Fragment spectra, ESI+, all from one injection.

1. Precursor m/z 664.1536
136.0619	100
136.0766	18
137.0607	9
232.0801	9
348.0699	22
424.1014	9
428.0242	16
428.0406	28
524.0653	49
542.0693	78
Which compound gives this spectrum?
Ranked ion formulas (unconfirmed): C29H30NO17+ 0.23. Eluted at 148 s.

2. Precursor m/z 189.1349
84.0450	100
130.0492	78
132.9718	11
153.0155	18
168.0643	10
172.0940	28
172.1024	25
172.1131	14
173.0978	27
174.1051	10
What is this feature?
Small ions: 84.0450 C4H6NO+. Commonly read as 84.0450 (glutamate or glutamine fragment), though other structures fit. Eluted at 153 s.

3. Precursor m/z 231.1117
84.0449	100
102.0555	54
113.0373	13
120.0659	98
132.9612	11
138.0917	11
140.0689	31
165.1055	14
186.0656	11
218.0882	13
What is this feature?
Small ions: 102.0555 C4H8NO2+. Eluted at 160 s.

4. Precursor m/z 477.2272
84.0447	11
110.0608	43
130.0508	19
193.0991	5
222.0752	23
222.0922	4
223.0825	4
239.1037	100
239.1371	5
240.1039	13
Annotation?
Ranked ion formulas (unconfirmed): C24H33N2O8+ 0.09. Eluted at 163 s.

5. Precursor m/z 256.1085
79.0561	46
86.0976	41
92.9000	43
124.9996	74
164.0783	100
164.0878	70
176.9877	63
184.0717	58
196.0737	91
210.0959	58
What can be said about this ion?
Small ions: 86.0976 C5H12N+, 79.0561 C6H7+. Eluted at 170 s.

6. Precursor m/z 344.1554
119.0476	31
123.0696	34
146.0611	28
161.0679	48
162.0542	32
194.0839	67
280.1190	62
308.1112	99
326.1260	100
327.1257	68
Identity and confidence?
Mass differences fit NH3 to 327.1257. Eluted at 173 s.

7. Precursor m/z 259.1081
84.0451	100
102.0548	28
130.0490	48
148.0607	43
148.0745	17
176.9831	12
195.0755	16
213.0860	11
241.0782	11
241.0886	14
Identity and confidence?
Small ions: 102.0548 C4H8NO2+, 84.0451 C4H6NO+. Commonly read as 84.0451 (glutamate or glutamine fragment), though other structures fit. Eluted at 175 s.

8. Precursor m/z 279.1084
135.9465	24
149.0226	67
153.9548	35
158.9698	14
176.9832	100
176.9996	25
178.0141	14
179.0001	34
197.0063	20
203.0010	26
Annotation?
Likely metal adduct ion. Estimated probability 0.54. Eluted at 176 s.

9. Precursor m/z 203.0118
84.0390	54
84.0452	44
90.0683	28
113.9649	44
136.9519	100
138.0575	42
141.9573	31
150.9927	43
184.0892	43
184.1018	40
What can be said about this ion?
Small ions: 84.0452 C4H6NO+. Commonly read as 84.0452 (glutamate or glutamine fragment), though other structures fit. Eluted at 185 s.

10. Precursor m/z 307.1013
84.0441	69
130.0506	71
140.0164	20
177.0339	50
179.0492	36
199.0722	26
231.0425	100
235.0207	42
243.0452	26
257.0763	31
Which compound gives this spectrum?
Not annotated. Eluted at 187 s.

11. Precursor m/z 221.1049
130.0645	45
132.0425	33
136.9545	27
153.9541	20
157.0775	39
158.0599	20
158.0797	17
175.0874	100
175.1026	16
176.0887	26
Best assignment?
Ranked ion formulas (unconfirmed): C10H13N4O2+ 0.47. Eluted at 198 s.

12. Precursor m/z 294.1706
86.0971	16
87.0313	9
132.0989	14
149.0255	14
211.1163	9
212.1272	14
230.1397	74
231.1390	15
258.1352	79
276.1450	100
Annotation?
Small ions: 86.0971 C5H12N+. Commonly read as 86.0971 (leucine or isoleucine immonium), though other structures fit. Eluted at 199 s.

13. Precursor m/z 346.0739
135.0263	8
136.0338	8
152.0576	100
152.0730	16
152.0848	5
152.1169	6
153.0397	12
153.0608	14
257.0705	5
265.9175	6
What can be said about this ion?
Ranked ion formulas (unconfirmed): C12H16N3O7S+ 0.31. Eluted at 205 s.

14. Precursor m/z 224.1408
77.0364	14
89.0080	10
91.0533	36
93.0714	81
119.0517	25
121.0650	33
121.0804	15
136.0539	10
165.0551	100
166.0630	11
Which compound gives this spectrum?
Ranked ion formulas (unconfirmed): C11H18N3O2+ 0.24. Small ions: 93.0714 C7H9+. Eluted at 213 s.

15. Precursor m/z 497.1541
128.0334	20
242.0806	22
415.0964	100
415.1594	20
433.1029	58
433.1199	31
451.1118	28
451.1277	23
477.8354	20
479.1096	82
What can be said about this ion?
Mass differences fit C2H6O to 451.1118. Eluted at 219 s.

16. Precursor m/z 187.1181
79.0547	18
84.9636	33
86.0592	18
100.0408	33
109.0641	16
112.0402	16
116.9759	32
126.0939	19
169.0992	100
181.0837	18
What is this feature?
Small ions: 112.0402 C5H6NO2+, 86.0592 C4H8NO+. Eluted at 233 s.

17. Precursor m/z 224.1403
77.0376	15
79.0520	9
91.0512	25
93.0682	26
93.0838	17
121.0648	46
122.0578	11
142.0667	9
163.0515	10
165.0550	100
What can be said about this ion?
Ranked ion formulas (unconfirmed): C11H18N3O2+ 0.17. Eluted at 240 s.

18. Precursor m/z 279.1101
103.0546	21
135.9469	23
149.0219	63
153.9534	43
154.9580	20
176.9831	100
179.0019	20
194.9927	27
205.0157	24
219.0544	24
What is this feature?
No annotation. Eluted at 259 s.

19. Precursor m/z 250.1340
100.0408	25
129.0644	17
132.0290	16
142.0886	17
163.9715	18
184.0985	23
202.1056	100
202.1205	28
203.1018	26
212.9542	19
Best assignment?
Small ions: 100.0408 C4H6NO2+. Eluted at 260 s.

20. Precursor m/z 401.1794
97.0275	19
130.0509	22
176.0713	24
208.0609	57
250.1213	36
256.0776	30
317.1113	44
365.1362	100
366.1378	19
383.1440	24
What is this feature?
Unassigned. Eluted at 266 s.

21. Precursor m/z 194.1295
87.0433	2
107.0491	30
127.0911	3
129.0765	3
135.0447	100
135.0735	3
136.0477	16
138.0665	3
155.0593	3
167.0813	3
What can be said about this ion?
Ion formula probably C10H16N3O+. This spectrum alone may not be enough to confirm it. Some main peaks are unassigned, so the spectrum may be mixed. Eluted at 269 s.

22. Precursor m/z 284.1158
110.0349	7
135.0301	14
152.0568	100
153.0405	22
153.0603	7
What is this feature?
No confident match or formula. Eluted at 272 s.

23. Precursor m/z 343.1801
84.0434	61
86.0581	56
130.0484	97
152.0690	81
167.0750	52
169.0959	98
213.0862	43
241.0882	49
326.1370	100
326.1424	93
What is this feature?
Ranked ion formulas (unconfirmed): C18H23N4O3+ 0.10. Eluted at 277 s.

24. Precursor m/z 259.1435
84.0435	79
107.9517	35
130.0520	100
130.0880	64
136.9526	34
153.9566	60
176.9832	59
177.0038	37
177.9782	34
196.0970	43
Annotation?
Small ions: 130.0880 C6H12NO2+. Eluted at 283 s.

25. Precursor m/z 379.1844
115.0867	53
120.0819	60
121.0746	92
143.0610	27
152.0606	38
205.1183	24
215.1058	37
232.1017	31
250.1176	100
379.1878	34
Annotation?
Small ions: 115.0867 C5H11N2O+. Eluted at 293 s.

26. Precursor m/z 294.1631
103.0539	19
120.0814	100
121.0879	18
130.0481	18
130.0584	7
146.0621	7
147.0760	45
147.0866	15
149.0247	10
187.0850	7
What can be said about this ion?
Ion formula probably C18H20N3O+. Estimated probability 0.60. Eluted at 297 s.
Fragment ions: 103.0539 C8H7+; 120.0814 C8H10N+; 187.0850 C11H11N2O+
Chance of each structure for C18H19N3O [M+H]+: 2-amino-N-[(1S)-1-cyano-2-phenylethyl]-3-phenylpropanamide, N#CC(Cc1ccccc1)NC(=O)C(N)Cc1ccccc1, p=0.11; other, p=0.89

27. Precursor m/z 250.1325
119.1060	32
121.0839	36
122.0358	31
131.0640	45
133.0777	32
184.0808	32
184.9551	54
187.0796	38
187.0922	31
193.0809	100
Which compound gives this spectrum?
Small ions: 119.1060 C6H15O2+. Eluted at 304 s.

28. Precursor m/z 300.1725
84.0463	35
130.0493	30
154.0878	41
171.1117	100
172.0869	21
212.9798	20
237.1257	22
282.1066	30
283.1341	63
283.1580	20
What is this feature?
Ion formula probably C17H22N3O2+. Another ion of the same compound would help confirm this. Eluted at 306 s.

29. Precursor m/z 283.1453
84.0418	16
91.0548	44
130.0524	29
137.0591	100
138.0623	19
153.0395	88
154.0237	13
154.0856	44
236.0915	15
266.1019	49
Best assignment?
Likely formula C17H18N2O2 ([M+H]+, ion C17H19N2O2+). Estimated probability 0.78. Eluted at 308 s.
Fragment ions: 91.0548 C7H7+; 137.0591 C8H9O2+; 154.0856 C8H12NO2+
Chance of each structure for C17H18N2O2 [M+H]+: Oc1ccc(CCNCc2c[nH]c3ccccc23)cc1O, p=0.10; other, p=0.90

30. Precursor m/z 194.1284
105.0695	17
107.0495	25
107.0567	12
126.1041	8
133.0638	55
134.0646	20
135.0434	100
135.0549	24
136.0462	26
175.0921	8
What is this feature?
The ion is C10H16N3O+. A better scan would help confirm this. Eluted at 309 s.

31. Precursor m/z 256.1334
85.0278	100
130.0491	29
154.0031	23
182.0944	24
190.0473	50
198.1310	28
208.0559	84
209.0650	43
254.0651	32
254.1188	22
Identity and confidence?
Ion formula probably C16H18NO2+. A better scan would help confirm this. Some main peaks are unassigned, so the spectrum may be mixed. Eluted at 310 s.

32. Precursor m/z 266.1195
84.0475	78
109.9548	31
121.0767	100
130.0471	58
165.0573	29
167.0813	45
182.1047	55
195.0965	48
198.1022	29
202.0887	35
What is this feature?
Ion formula probably C17H16NO2+. Another ion of the same compound would help confirm this. Some main peaks are unassigned, so the spectrum may be mixed. Eluted at 312 s.

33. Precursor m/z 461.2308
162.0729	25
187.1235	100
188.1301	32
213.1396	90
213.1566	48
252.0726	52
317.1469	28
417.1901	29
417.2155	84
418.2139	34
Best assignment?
No confident match or formula. Eluted at 313 s.

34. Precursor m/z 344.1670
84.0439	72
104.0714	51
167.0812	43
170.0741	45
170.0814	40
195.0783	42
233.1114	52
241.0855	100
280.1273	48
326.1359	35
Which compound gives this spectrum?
Small ions: 104.0714 C4H10NO2+. Eluted at 318 s.
